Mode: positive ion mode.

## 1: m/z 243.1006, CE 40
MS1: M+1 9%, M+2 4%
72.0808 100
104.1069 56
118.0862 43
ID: Low-mass fragments fit 118.0862 C5H12NO2+, 104.1069 C5H14NO+, 72.0808 C4H10N+. Commonly read as 104.1069 (choline), though other structures fit. Tentative formulas, best first: C7H19N2O5S+, score 0.34. Elutes at 8.4 min.

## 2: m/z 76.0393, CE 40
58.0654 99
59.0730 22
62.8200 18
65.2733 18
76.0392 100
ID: Ion formula C2H6NO2+; adduct and structure open. Much of the strong signal is not assigned to this ion. Elutes at 9.0 min.

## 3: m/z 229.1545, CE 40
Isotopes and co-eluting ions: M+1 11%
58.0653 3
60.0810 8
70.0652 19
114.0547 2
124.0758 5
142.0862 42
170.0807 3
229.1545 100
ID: Likely Tmap, CC(C(=O)N1CCCC1C(=O)[O-])[N+](C)(C)C (C11H21N2O3, [M]+). Class: Carboxylic acids and derivatives. Elutes at 8.7 min.
Structure candidates for C11H20N2O3 [M]+, most likely first: Tmap, CC(C(=O)N1CCCC1C(=O)[O-])[N+](C)(C)C: 0.71 | other: 0.29

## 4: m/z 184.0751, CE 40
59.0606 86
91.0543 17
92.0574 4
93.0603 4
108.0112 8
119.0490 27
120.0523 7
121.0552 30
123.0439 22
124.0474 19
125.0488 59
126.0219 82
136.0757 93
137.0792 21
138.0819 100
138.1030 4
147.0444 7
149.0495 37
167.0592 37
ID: Ion formula C4H14N3O3S+; adduct and structure open. Another ion of the same compound would help confirm this. The spectrum may be mixed. Elutes at 8.6 min.

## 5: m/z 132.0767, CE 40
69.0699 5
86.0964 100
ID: Ion formula probably C4H10N3O2+. Another ion of the same compound would help confirm this. Much of the strong signal is not assigned to this ion. The spectrum may be mixed. Elutes at 8.9 min.

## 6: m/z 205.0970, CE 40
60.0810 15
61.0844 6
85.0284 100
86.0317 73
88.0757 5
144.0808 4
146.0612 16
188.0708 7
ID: Likely Tryptophan, NC(Cc1c[nH]c2ccccc12)C(=O)O (C11H12N2O2, [M+H]+). The spectrum may be mixed. Elutes at 8.7 min.

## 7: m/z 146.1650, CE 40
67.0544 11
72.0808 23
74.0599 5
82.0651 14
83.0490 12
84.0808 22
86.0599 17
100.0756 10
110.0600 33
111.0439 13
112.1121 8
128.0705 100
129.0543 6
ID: Ion formula C7H20N3+; adduct and structure open. Much of the strong signal is not assigned to this ion. The spectrum may be mixed. Elutes at 8.9 min.

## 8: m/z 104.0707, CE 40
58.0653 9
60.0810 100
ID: Neutral losses: CO2 to 60.0810. Ion C4H10NO2+, likely [M+H]+ of C4H9NO2; structure open. The spectrum may be mixed. Elutes at 8.3 min.

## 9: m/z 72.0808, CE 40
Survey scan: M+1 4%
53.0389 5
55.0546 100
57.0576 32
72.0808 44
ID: Neutral losses: NH3 to 55.0546. Ion formula C4H10N+; adduct and structure open. Possibly formed in the source. Elutes at 8.3 min.

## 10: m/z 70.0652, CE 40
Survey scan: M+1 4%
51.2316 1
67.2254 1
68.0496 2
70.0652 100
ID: Ion formula C4H8N+; adduct and structure open. Possibly formed in the source. Elutes at 8.8 min.

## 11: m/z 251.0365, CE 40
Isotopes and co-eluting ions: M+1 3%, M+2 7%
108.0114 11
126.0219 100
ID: Ion formula C4H15N2O6S2+; adduct and structure open. Elutes at 8.5 min.

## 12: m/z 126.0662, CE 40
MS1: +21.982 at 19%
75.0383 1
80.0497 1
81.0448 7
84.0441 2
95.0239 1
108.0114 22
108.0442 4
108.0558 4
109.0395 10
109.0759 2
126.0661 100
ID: Neutral losses: NH3 to 109.0395, H2O to 108.0558, CH3NO to 81.0448. Ion C5H8N3O+, likely [M+H]+ of C5H7N3O; structure open. Elutes at 8.3 min.

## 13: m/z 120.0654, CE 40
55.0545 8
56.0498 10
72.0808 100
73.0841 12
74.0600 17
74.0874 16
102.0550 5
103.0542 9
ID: Ion C4H10NO3+, likely [M+H]+ of C4H9NO3; structure open. The spectrum may be mixed. Elutes at 8.5 min.

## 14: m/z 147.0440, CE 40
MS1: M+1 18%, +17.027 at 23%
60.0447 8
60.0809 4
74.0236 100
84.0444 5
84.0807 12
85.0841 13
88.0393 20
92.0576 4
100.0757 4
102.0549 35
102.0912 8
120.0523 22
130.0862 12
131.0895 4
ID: Possibly a dimer of the ion at 74.0236. Low-mass fragments fit 84.0807 C5H10N+. Elutes at 8.3 min.

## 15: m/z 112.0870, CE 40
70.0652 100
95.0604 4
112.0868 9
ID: Ion C5H10N3+, likely [M+H]+ of C5H9N3; structure open. The spectrum may be mixed. Elutes at 8.1 min.
Structure candidates for C5H9N3 [M+H]+, most likely first: 2,5-dihydropyrrole-1-carboximidamide, N=C(N)N1CC=CC1: 0.23 | 5-imino-3,4-dihydro-2H-pyridin-6-amine, N=C1CCCN=C1N: 0.13 | 6-methyl-4,5-dihydropyrimidin-2-amine, CC1=NC(N)=NCC1: 0.07 | other: 0.57

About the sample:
Organism listed for the study: Homo sapiens
Mass spectrometer: Thermo Q Exactive Plus Orbitrap
Sample: material: Brain; chromatography: HILIC; Water''s Xbridge amide (100 x 3mm, 3.5 um)
Study: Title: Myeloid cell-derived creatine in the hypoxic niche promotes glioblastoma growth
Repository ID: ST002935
